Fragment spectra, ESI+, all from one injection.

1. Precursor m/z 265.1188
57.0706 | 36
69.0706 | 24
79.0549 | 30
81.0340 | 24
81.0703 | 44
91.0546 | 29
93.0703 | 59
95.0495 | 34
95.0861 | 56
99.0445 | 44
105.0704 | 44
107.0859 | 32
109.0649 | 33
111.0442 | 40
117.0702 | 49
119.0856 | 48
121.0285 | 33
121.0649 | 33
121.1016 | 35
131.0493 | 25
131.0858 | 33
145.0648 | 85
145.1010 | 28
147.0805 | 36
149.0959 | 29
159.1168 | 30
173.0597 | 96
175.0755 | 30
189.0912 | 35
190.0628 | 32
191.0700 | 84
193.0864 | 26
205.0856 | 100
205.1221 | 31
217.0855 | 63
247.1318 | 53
Tentative composition C13H17N2O4+. Elutes at 3.0 min.
Peak formulas, by exact mass: 205.0856 = C12H13O3+ loss of CH4N2O; 193.0864 = C11H13O3+ loss of C2H4N2O; 191.0700 = C11H11O3+ loss of C2H6N2O; 190.0628 = C11H10O3+•; 189.0912 = C12H13O2+ loss of CH4N2O2; 175.0755 = C11H11O2+ loss of C2H6N2O2; 173.0597 = C11H9O2+ loss of C2H8N2O2; 159.1168 = C12H15+; 149.0959 = C10H13O+; 147.0805 = C10H11O+; 145.1010 = C11H13+; 145.0648 = C10H9O+; 131.0858 = C10H11+; 131.0493 = C9H7O+; 121.1016 = C9H13+; 121.0649 = C8H9O+; 121.0285 = C7H5O2+; 119.0856 = C9H11+; 117.0702 = C9H9+; 111.0442 = C6H7O2+; 109.0649 = C7H9O+; 107.0859 = C8H11+; 105.0704 = C8H9+; 99.0445 = C5H7O2+; 95.0861 = C7H11+; 95.0495 = C6H7O+; 93.0703 = C7H9+; 91.0546 = C7H7+; 81.0703 = C6H9+; 81.0340 = C5H5O+; 79.0549 = C6H7+; 69.0706 = C5H9+; 57.0706 = C4H9+

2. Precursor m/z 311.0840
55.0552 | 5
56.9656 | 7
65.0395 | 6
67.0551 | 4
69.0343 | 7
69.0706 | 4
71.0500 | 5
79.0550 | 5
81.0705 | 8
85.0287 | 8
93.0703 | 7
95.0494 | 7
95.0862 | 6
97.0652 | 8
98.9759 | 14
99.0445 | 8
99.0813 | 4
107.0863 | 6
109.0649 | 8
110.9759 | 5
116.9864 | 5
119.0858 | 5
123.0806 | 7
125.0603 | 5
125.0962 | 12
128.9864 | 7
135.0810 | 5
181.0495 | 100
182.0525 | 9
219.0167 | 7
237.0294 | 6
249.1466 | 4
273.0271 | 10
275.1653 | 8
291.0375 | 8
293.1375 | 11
Small ions: 107.0863 C8H11+, 95.0862 C7H11+, 93.0703 C7H9+, 85.0287 C4H5O2+, 81.0705 C6H9+, 69.0343 C4H5O+, 65.0395 C5H5+. Elutes at 3.0 min.

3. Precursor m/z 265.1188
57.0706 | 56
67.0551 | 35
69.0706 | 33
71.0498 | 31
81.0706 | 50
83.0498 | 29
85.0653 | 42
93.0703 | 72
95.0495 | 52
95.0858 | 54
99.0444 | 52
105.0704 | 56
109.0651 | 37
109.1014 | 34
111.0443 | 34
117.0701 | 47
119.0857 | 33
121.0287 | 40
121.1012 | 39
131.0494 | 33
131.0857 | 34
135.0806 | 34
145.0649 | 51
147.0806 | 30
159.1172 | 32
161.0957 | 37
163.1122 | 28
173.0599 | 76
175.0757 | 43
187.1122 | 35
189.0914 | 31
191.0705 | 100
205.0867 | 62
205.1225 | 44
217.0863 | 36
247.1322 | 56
Tentative composition C13H17N2O4+. Elutes at 3.1 min.
Peak formulas, by exact mass: 205.0867 = C12H13O3+ loss of CH4N2O; 191.0705 = C11H11O3+ loss of C2H6N2O; 189.0914 = C12H13O2+ loss of CH4N2O2; 175.0757 = C11H11O2+ loss of C2H6N2O2; 173.0599 = C11H9O2+ loss of C2H8N2O2; 163.1122 = C11H15O+; 161.0957 = C11H13O+; 159.1172 = C12H15+; 147.0806 = C10H11O+; 145.0649 = C10H9O+; 135.0806 = C9H11O+; 131.0857 = C10H11+; 131.0494 = C9H7O+; 121.1012 = C9H13+; 121.0287 = C7H5O2+; 119.0857 = C9H11+; 117.0701 = C9H9+; 111.0443 = C6H7O2+; 109.1014 = C8H13+; 109.0651 = C7H9O+; 105.0704 = C8H9+; 99.0444 = C5H7O2+; 95.0858 = C7H11+; 95.0495 = C6H7O+; 93.0703 = C7H9+; 85.0653 = C5H9O+; 83.0498 = C5H7O+; 81.0706 = C6H9+; 71.0498 = C4H7O+; 69.0706 = C5H9+; 67.0551 = C5H7+; 57.0706 = C4H9+

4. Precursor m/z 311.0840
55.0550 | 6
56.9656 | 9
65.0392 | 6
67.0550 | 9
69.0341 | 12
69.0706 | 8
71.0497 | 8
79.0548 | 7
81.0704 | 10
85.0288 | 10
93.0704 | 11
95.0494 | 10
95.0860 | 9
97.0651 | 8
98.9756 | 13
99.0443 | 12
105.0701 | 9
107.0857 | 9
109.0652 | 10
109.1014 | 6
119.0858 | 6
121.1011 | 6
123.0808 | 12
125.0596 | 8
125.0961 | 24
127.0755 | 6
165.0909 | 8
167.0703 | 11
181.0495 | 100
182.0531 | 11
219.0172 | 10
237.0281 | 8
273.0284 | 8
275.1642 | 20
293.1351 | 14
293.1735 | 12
Small ions: 119.0858 C9H11+, 109.1014 C8H13+, 107.0857 C8H11+, 105.0701 C8H9+, 95.0860 C7H11+, 93.0704 C7H9+, 85.0288 C4H5O2+, 81.0704 C6H9+, 79.0548 C6H7+, 69.0706 C5H9+, 69.0341 C4H5O+, 67.0550 C5H7+, 65.0392 C5H5+, 55.0550 C4H7+. Elutes at 3.1 min.

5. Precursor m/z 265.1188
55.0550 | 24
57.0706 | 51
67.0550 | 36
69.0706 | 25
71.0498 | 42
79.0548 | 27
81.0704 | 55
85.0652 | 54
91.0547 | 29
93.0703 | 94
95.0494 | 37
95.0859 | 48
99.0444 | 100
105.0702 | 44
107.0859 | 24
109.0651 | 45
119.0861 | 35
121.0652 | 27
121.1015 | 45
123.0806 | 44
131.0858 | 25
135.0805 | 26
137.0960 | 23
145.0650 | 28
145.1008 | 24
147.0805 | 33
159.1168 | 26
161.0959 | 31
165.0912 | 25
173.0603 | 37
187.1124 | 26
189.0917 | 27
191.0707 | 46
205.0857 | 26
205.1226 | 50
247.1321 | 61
Likely Phenylacetylglutamine, NC(=O)CCC(NC(=O)Cc1ccccc1)C(=O)O (C13H16N2O4, [M+H]+). Class: Carboxylic acids and derivatives. This scan alone may not settle the call. Elutes at 3.1 min.
Peak formulas, by exact mass: 205.0857 = C12H13O3+ loss of CH4N2O; 191.0707 = C11H11O3+ loss of C2H6N2O; 189.0917 = C12H13O2+ loss of CH4N2O2; 173.0603 = C11H9O2+ loss of C2H8N2O2; 165.0912 = C10H13O2+; 161.0959 = C11H13O+; 159.1168 = C12H15+; 147.0805 = C10H11O+; 145.1008 = C11H13+; 145.0650 = C10H9O+; 137.0960 = C9H13O+; 135.0805 = C9H11O+; 131.0858 = C10H11+; 123.0806 = C8H11O+; 121.1015 = C9H13+; 121.0652 = C8H9O+; 119.0861 = C9H11+; 109.0651 = C7H9O+; 107.0859 = C8H11+; 105.0702 = C8H9+; 99.0444 = C5H7O2+; 95.0859 = C7H11+; 95.0494 = C6H7O+; 93.0703 = C7H9+; 91.0547 = C7H7+ benzyl/tropylium; 85.0652 = C5H9O+; 81.0704 = C6H9+; 79.0548 = C6H7+; 71.0498 = C4H7O+; 69.0706 = C5H9+; 67.0550 = C5H7+; 57.0706 = C4H9+; 55.0550 = C4H7+
Chance of each structure for C13H16N2O4 [M+H]+: Phenylacetylglutamine, NC(=O)CCC(NC(=O)Cc1ccccc1)C(=O)O: 75%; none of these: 25%

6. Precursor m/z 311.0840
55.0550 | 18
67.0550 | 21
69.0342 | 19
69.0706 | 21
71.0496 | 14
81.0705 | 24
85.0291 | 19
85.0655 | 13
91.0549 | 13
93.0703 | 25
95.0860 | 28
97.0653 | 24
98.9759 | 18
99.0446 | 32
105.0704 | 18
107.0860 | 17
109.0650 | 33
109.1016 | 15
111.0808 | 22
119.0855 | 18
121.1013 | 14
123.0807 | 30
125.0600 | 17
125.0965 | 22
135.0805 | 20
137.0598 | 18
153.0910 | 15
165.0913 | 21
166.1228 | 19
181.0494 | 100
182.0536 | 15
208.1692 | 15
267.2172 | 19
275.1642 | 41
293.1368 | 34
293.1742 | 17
Small ions: 119.0855 C9H11+, 109.1016 C8H13+, 107.0860 C8H11+, 105.0704 C8H9+, 99.0446 C5H7O2+, 95.0860 C7H11+, 93.0703 C7H9+, 91.0549 C7H7+, 85.0655 C5H9O+, 85.0291 C4H5O2+, 81.0705 C6H9+, 69.0706 C5H9+, 69.0342 C4H5O+, 67.0550 C5H7+, 55.0550 C4H7+. Elutes at 3.1 min.

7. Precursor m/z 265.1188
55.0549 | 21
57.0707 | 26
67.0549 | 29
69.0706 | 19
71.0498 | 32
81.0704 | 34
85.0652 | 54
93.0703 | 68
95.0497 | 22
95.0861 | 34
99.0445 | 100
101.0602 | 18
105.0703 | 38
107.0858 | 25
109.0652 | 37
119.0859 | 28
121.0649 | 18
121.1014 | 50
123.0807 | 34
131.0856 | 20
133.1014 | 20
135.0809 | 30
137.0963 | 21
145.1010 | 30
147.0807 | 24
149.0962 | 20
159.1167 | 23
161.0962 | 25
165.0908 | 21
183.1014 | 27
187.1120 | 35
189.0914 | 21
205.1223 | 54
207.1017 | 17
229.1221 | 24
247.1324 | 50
Likely Phenylacetylglutamine, NC(=O)CCC(NC(=O)Cc1ccccc1)C(=O)O (C13H16N2O4, [M+H]+). Class: Carboxylic acids and derivatives. This scan alone may not settle the call. Elutes at 3.1 min.
Peak formulas, by exact mass: 207.1017 = C12H15O3+ loss of CH2N2O; 189.0914 = C12H13O2+ loss of CH4N2O2; 183.1014 = C10H15O3+ loss of C3H2N2O; 165.0908 = C10H13O2+; 161.0962 = C11H13O+; 159.1167 = C12H15+; 149.0962 = C10H13O+; 147.0807 = C10H11O+; 145.1010 = C11H13+; 137.0963 = C9H13O+; 135.0809 = C9H11O+; 133.1014 = C10H13+; 131.0856 = C10H11+; 123.0807 = C8H11O+; 121.1014 = C9H13+; 121.0649 = C8H9O+; 119.0859 = C9H11+; 109.0652 = C7H9O+; 107.0858 = C8H11+; 105.0703 = C8H9+; 101.0602 = C5H9O2+; 99.0445 = C5H7O2+; 95.0861 = C7H11+; 95.0497 = C6H7O+; 93.0703 = C7H9+; 85.0652 = C5H9O+; 81.0704 = C6H9+; 71.0498 = C4H7O+; 69.0706 = C5H9+; 67.0549 = C5H7+; 57.0707 = C4H9+; 55.0549 = C4H7+
Chance of each structure for C13H16N2O4 [M+H]+: Phenylacetylglutamine, NC(=O)CCC(NC(=O)Cc1ccccc1)C(=O)O: 75%; none of these: 25%

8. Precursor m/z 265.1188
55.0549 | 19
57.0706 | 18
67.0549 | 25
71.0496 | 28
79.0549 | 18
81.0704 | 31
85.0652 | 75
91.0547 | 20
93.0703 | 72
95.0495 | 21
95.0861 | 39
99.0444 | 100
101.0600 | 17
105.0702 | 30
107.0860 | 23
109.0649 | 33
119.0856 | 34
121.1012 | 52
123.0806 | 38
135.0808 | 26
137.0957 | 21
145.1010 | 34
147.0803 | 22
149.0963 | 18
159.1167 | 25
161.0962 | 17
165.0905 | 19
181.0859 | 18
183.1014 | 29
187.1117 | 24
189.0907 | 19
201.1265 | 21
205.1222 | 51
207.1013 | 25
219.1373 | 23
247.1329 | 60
Likely Phenylacetylglutamine, NC(=O)CCC(NC(=O)Cc1ccccc1)C(=O)O (C13H16N2O4, [M+H]+). Class: Carboxylic acids and derivatives. This scan alone may not settle the call. Elutes at 3.1 min.
Peak formulas, by exact mass: 207.1013 = C12H15O3+ loss of CH2N2O; 189.0907 = C12H13O2+ loss of CH4N2O2; 183.1014 = C10H15O3+ loss of C3H2N2O; 181.0859 = C10H13O3+ loss of C3H4N2O; 165.0905 = C10H13O2+; 161.0962 = C11H13O+; 159.1167 = C12H15+; 149.0963 = C10H13O+; 147.0803 = C10H11O+; 145.1010 = C11H13+; 137.0957 = C9H13O+; 135.0808 = C9H11O+; 123.0806 = C8H11O+; 121.1012 = C9H13+; 119.0856 = C9H11+; 109.0649 = C7H9O+; 107.0860 = C8H11+; 105.0702 = C8H9+; 101.0600 = C5H9O2+; 99.0444 = C5H7O2+; 95.0861 = C7H11+; 95.0495 = C6H7O+; 93.0703 = C7H9+; 91.0547 = C7H7+ benzyl/tropylium; 85.0652 = C5H9O+; 81.0704 = C6H9+; 79.0549 = C6H7+; 71.0496 = C4H7O+; 67.0549 = C5H7+; 57.0706 = C4H9+; 55.0549 = C4H7+
Chance of each structure for C13H16N2O4 [M+H]+: Phenylacetylglutamine, NC(=O)CCC(NC(=O)Cc1ccccc1)C(=O)O: 75%; none of these: 25%

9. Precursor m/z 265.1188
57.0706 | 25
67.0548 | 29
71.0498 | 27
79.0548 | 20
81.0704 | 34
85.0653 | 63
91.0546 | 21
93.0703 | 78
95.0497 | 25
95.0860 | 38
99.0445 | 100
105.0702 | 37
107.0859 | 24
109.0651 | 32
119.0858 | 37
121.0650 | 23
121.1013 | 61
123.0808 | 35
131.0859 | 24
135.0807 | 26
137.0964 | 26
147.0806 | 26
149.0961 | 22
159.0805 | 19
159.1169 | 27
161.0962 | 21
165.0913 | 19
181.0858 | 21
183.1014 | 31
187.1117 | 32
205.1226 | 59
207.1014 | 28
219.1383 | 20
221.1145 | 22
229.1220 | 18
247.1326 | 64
Likely Phenylacetylglutamine, NC(=O)CCC(NC(=O)Cc1ccccc1)C(=O)O (C13H16N2O4, [M+H]+). Class: Carboxylic acids and derivatives. This scan alone may not settle the call. Elutes at 3.1 min.
Peak formulas, by exact mass: 207.1014 = C12H15O3+ loss of CH2N2O; 183.1014 = C10H15O3+ loss of C3H2N2O; 181.0858 = C10H13O3+ loss of C3H4N2O; 165.0913 = C10H13O2+; 161.0962 = C11H13O+; 159.1169 = C12H15+; 159.0805 = C11H11O+; 149.0961 = C10H13O+; 147.0806 = C10H11O+; 137.0964 = C9H13O+; 135.0807 = C9H11O+; 131.0859 = C10H11+; 123.0808 = C8H11O+; 121.1013 = C9H13+; 121.0650 = C8H9O+; 119.0858 = C9H11+; 109.0651 = C7H9O+; 107.0859 = C8H11+; 105.0702 = C8H9+; 99.0445 = C5H7O2+; 95.0860 = C7H11+; 95.0497 = C6H7O+; 93.0703 = C7H9+; 91.0546 = C7H7+ benzyl/tropylium; 85.0653 = C5H9O+; 81.0704 = C6H9+; 79.0548 = C6H7+; 71.0498 = C4H7O+; 67.0548 = C5H7+; 57.0706 = C4H9+
Chance of each structure for C13H16N2O4 [M+H]+: Phenylacetylglutamine, NC(=O)CCC(NC(=O)Cc1ccccc1)C(=O)O: 75%; none of these: 25%

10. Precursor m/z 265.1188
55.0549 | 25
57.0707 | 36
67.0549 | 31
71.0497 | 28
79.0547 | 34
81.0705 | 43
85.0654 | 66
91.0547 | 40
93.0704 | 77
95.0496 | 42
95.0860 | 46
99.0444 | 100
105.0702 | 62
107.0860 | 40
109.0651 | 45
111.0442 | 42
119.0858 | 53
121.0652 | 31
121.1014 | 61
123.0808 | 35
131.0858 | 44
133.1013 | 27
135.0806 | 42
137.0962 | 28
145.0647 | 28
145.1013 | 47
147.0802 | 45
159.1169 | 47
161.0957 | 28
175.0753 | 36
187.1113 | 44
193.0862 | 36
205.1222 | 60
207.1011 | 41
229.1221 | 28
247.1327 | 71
Likely Phenylacetylglutamine, NC(=O)CCC(NC(=O)Cc1ccccc1)C(=O)O (C13H16N2O4, [M+H]+). Class: Carboxylic acids and derivatives. This scan alone may not settle the call. Elutes at 3.1 min.
Peak formulas, by exact mass: 207.1011 = C12H15O3+ loss of CH2N2O; 193.0862 = C11H13O3+ loss of C2H4N2O; 175.0753 = C11H11O2+ loss of C2H6N2O2; 161.0957 = C11H13O+; 159.1169 = C12H15+; 147.0802 = C10H11O+; 145.1013 = C11H13+; 145.0647 = C10H9O+; 137.0962 = C9H13O+; 135.0806 = C9H11O+; 133.1013 = C10H13+; 131.0858 = C10H11+; 123.0808 = C8H11O+; 121.1014 = C9H13+; 121.0652 = C8H9O+; 119.0858 = C9H11+; 111.0442 = C6H7O2+; 109.0651 = C7H9O+; 107.0860 = C8H11+; 105.0702 = C8H9+; 99.0444 = C5H7O2+; 95.0860 = C7H11+; 95.0496 = C6H7O+; 93.0704 = C7H9+; 91.0547 = C7H7+ benzyl/tropylium; 85.0654 = C5H9O+; 81.0705 = C6H9+; 79.0547 = C6H7+; 71.0497 = C4H7O+; 67.0549 = C5H7+; 57.0707 = C4H9+; 55.0549 = C4H7+
Chance of each structure for C13H16N2O4 [M+H]+: Phenylacetylglutamine, NC(=O)CCC(NC(=O)Cc1ccccc1)C(=O)O: 75%; none of these: 25%

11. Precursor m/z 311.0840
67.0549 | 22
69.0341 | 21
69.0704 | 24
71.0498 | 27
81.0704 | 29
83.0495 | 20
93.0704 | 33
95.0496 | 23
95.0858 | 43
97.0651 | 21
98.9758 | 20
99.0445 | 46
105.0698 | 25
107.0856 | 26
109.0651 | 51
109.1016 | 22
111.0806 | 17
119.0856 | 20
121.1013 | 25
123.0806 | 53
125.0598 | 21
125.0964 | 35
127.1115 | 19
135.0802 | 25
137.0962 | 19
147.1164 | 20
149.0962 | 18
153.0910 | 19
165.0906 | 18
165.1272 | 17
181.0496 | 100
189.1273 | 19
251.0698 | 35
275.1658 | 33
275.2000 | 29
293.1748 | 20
Small ions: 119.0856 C9H11+, 109.1016 C8H13+, 107.0856 C8H11+, 105.0698 C8H9+, 95.0858 C7H11+, 93.0704 C7H9+, 81.0704 C6H9+, 71.0498 C4H7O+, 69.0704 C5H9+, 69.0341 C4H5O+, 67.0549 C5H7+. Elutes at 3.1 min.

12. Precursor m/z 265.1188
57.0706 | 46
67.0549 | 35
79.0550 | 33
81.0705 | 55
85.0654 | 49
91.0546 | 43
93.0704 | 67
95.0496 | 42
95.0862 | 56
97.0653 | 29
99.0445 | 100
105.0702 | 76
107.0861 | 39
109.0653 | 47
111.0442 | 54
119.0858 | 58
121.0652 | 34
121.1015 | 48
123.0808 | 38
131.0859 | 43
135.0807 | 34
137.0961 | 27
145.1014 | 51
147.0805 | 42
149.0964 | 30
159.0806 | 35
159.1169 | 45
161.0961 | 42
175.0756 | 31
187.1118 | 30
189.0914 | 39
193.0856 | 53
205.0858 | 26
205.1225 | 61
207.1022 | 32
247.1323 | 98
Likely Phenylacetylglutamine, NC(=O)CCC(NC(=O)Cc1ccccc1)C(=O)O (C13H16N2O4, [M+H]+). Class: Carboxylic acids and derivatives. This scan alone may not settle the call. Elutes at 3.1 min.
Peak formulas, by exact mass: 207.1022 = C12H15O3+ loss of CH2N2O; 205.0858 = C12H13O3+ loss of CH4N2O; 193.0856 = C11H13O3+ loss of C2H4N2O; 189.0914 = C12H13O2+ loss of CH4N2O2; 175.0756 = C11H11O2+ loss of C2H6N2O2; 161.0961 = C11H13O+; 159.1169 = C12H15+; 159.0806 = C11H11O+; 149.0964 = C10H13O+; 147.0805 = C10H11O+; 145.1014 = C11H13+; 137.0961 = C9H13O+; 135.0807 = C9H11O+; 131.0859 = C10H11+; 123.0808 = C8H11O+; 121.1015 = C9H13+; 121.0652 = C8H9O+; 119.0858 = C9H11+; 111.0442 = C6H7O2+; 109.0653 = C7H9O+; 107.0861 = C8H11+; 105.0702 = C8H9+; 99.0445 = C5H7O2+; 97.0653 = C6H9O+; 95.0862 = C7H11+; 95.0496 = C6H7O+; 93.0704 = C7H9+; 91.0546 = C7H7+ benzyl/tropylium; 85.0654 = C5H9O+; 81.0705 = C6H9+; 79.0550 = C6H7+; 67.0549 = C5H7+; 57.0706 = C4H9+
Chance of each structure for C13H16N2O4 [M+H]+: Phenylacetylglutamine, NC(=O)CCC(NC(=O)Cc1ccccc1)C(=O)O: 75%; none of these: 25%

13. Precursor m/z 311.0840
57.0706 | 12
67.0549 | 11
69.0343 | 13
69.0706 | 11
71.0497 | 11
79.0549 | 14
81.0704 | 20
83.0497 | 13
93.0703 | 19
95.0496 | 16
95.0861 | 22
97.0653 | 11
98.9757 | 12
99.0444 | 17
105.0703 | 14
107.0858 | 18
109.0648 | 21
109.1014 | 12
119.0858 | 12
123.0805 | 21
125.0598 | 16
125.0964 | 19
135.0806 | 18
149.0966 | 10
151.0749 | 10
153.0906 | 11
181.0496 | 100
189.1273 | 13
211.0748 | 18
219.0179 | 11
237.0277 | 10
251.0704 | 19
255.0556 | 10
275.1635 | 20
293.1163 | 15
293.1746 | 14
Small ions: 119.0858 C9H11+, 109.1014 C8H13+, 107.0858 C8H11+, 105.0703 C8H9+, 95.0861 C7H11+, 93.0703 C7H9+, 83.0497 C5H7O+, 81.0704 C6H9+, 79.0549 C6H7+, 71.0497 C4H7O+, 69.0706 C5H9+, 69.0343 C4H5O+, 67.0549 C5H7+, 57.0706 C4H9+. Elutes at 3.1 min.

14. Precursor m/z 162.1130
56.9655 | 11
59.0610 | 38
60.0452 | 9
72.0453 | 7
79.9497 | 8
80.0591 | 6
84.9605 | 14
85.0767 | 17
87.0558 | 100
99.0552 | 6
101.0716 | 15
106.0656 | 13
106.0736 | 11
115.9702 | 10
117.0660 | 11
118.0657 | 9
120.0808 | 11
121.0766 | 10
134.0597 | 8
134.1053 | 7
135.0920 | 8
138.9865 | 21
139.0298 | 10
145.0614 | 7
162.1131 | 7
The ion is C7H16NO3+. This scan alone may not settle the call. Some main peaks are unassigned, so the spectrum may be mixed. Elutes at 3.1 min.

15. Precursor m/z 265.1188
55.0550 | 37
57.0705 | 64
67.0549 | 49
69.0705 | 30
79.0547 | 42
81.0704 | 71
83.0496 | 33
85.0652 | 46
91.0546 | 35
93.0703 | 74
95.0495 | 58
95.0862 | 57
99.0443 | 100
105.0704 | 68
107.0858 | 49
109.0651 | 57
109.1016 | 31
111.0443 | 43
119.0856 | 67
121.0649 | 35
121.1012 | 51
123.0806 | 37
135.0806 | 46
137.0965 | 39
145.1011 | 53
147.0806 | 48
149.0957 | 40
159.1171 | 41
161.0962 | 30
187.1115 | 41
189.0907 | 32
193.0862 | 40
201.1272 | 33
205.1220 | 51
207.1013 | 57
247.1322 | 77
Likely Phenylacetylglutamine, NC(=O)CCC(NC(=O)Cc1ccccc1)C(=O)O (C13H16N2O4, [M+H]+). Class: Carboxylic acids and derivatives. This scan alone may not settle the call. Elutes at 3.1 min.
Peak formulas, by exact mass: 207.1013 = C12H15O3+ loss of CH2N2O; 193.0862 = C11H13O3+ loss of C2H4N2O; 189.0907 = C12H13O2+ loss of CH4N2O2; 161.0962 = C11H13O+; 159.1171 = C12H15+; 149.0957 = C10H13O+; 147.0806 = C10H11O+; 145.1011 = C11H13+; 137.0965 = C9H13O+; 135.0806 = C9H11O+; 123.0806 = C8H11O+; 121.1012 = C9H13+; 121.0649 = C8H9O+; 119.0856 = C9H11+; 111.0443 = C6H7O2+; 109.1016 = C8H13+; 109.0651 = C7H9O+; 107.0858 = C8H11+; 105.0704 = C8H9+; 99.0443 = C5H7O2+; 95.0862 = C7H11+; 95.0495 = C6H7O+; 93.0703 = C7H9+; 91.0546 = C7H7+ benzyl/tropylium; 85.0652 = C5H9O+; 83.0496 = C5H7O+; 81.0704 = C6H9+; 79.0547 = C6H7+; 69.0705 = C5H9+; 67.0549 = C5H7+; 57.0705 = C4H9+; 55.0550 = C4H7+
Chance of each structure for C13H16N2O4 [M+H]+: Phenylacetylglutamine, NC(=O)CCC(NC(=O)Cc1ccccc1)C(=O)O: 75%; none of these: 25%

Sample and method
MS platform: Q Exactive Plus
Study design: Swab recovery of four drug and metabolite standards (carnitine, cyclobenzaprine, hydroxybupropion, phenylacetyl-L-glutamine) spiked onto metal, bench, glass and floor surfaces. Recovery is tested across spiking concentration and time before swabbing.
Run type: pooled QC
Project: Swabbing Project Massive Documents data
Keywords: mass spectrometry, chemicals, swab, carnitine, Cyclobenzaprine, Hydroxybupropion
